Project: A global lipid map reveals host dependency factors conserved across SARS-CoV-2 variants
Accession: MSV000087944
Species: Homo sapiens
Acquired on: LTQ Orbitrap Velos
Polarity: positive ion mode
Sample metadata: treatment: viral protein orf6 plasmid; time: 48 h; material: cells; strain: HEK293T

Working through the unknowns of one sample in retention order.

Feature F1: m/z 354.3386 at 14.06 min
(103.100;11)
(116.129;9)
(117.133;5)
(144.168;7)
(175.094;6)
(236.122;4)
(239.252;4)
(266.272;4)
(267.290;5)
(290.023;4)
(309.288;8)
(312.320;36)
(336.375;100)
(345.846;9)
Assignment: Best ion formula, uncertain: C22H44NO2+. This scan alone may not settle the call. Much of the strong signal is not assigned to this ion.

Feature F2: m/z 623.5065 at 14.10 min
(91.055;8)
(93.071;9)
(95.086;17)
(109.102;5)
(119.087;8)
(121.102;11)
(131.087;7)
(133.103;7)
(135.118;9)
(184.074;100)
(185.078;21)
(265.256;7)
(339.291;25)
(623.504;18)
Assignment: By mass alone: 135.118 C10H15+, 121.102 C9H13+, 109.102 C8H13+, 95.086 C7H11+, 91.055 C7H7+.

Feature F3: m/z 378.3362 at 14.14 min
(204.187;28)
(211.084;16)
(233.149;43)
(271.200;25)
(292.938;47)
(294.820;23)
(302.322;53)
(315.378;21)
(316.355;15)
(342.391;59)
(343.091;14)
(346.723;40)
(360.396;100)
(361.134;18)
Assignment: Best ion formula, uncertain: C22H45NNaO2+. This ion alone may not settle the call. Much of the strong signal is not assigned to this ion.

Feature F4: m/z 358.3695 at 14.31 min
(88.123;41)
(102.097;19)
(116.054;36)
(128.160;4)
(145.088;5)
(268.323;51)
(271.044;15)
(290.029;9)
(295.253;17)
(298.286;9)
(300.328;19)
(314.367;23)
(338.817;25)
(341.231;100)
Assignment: Composition C22H48NO2+; not identified further. Much of the strong signal is not assigned to this ion.

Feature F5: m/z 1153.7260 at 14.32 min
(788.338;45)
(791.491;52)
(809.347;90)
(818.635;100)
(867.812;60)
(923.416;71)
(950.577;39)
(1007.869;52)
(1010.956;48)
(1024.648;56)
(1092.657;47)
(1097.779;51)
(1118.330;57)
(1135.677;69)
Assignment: Best ion formula, uncertain: C57H105N2O21+. This ion alone may not settle the call.

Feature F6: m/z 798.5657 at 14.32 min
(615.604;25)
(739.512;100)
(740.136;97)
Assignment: Best ion formula, uncertain: C42H82NNaO9P+. This scan alone may not settle the call.

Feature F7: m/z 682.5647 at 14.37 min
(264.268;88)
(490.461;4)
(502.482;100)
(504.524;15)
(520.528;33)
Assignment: Composition C40H76NO7+; not identified further. This scan alone may not settle the call.

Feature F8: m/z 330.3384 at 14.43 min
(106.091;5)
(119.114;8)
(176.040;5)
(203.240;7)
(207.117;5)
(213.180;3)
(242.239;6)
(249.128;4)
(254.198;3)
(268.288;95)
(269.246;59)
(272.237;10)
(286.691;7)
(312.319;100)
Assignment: Best ion formula, uncertain: C20H44NO2+. This scan alone may not settle the call. Much of the strong signal is not assigned to this ion.
